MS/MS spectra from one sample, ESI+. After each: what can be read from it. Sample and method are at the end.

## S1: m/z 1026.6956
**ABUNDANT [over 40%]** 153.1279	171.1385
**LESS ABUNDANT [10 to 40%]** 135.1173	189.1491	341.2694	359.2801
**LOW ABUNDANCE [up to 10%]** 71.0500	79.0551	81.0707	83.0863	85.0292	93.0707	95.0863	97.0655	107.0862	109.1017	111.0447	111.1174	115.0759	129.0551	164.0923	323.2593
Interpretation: Likely Rha-C10-C10, CCCCCCCC(CC(=O)O)OC(=O)CC(CCCCCCC)OC1OC(C)C(O)C(O)C1O or a close isomer (C26H48O9, [2M+NH4]+). Likely class: Fatty Acyls. Another ion of the same compound would help confirm this. Confidence 0.73. RT = 16.2 min.
Peaks: 359.2801 = C20H39O5+; 341.2694 = C20H37O4+; 189.1491 = C10H21O3+; 171.1385 = C10H19O2+; 153.1279 = C10H17O+; 135.1173 = C10H15+; 129.0551 = C6H9O3+; 97.0655 = C6H9O+; 85.0292 = C4H5O2+; 71.0500 = C4H7O+

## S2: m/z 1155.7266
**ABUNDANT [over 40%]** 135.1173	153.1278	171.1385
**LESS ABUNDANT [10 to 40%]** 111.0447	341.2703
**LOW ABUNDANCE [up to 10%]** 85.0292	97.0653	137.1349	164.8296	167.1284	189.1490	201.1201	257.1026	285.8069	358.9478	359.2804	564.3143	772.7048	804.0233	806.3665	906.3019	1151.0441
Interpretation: Low-mass fragments fit 171.1385 C10H19O2+, 153.1278 C10H17O+, 135.1173 C10H15+, 111.0447 C6H7O2+, 97.0653 C6H9O+, 85.0292 C4H5O2+. Formula: undetermined. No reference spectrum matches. RT = 16.3 min

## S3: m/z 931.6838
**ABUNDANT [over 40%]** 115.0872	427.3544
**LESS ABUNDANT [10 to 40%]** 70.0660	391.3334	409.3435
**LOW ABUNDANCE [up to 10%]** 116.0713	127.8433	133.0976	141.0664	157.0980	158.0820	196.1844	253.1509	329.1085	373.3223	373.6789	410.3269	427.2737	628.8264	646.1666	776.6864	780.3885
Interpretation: Low-mass fragments fit 116.0713 C5H10NO2+, 115.0872 C5H11N2O+. Formula: undetermined. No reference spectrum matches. RT = 16.3 min

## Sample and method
Organism: Pseudomonas putida
MS platform: Q Exactive
Preparation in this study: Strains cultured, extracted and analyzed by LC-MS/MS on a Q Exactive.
Sample: strain: NA-1
Data set: Tiny Earth JGI strains Batch 1
MassIVE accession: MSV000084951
